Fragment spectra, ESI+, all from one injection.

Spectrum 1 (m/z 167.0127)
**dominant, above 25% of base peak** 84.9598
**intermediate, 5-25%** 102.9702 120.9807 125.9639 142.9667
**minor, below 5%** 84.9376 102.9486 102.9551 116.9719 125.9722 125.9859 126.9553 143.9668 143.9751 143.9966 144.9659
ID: Reads as inorganic or metal-containing ion. RT 2.1 min.

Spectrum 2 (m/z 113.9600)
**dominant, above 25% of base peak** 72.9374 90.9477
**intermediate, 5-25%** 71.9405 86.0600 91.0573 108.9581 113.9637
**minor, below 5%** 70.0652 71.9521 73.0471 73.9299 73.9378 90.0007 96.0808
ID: Reads as inorganic or metal-containing ion. RT 2.1 min.

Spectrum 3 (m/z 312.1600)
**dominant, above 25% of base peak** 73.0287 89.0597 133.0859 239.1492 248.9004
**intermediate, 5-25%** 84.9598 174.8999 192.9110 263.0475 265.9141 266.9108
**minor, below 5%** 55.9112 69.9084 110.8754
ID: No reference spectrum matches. No formula scored well. RT 2.0 min.

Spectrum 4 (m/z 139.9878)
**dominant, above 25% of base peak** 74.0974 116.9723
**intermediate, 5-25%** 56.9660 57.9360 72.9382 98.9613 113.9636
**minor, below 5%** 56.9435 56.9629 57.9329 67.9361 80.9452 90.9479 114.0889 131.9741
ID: Reads as inorganic or metal-containing ion. RT 1.9 min.

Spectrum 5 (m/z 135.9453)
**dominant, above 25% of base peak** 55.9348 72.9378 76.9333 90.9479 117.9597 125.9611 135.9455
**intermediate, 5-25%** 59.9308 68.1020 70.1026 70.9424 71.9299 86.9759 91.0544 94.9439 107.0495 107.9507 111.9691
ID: Reads as inorganic or metal-containing ion. RT 0.9 min.

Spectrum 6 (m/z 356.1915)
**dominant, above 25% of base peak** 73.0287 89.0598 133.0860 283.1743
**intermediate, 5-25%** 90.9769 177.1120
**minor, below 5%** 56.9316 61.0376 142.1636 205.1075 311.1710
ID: C14H30NO9+; most likely C14H26O9 as [M+NH4]+. No structure assigned. RT 2.0 min.
Possible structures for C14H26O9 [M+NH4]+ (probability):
- O=C(O)CCOCCOCCOCCOCCOCCC(=O)O 0.18
- O=COCCOCCOCCOCCOCCOCCOC=O (in silico) 0.06
- none of these 0.76
Peak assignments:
- m/z 73.0287 C3H5O2+
- m/z 89.0598 C4H9O2+
- m/z 133.0860 C6H13O3+
- m/z 177.1120 C8H17O4+ loss of C6H13NO5
- m/z 283.1743 C12H27O7+ loss of C2H3NO2

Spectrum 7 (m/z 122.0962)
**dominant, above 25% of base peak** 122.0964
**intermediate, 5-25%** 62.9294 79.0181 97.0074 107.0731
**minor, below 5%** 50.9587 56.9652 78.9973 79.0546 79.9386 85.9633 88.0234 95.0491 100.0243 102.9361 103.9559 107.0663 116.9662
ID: C8H12N+; most likely C8H11N as [M+H]+. No structure assigned. RT 1.7 min.

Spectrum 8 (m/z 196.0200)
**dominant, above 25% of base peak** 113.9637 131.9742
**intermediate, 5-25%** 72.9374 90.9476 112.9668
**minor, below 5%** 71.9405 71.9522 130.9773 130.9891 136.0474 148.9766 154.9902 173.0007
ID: Reads as inorganic or metal-containing ion. RT 2.1 min.

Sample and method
Mass spectrometer: Q Exactive
Sample: run type: blank
Dataset: ONR Primary - Rat - fecal
Accession: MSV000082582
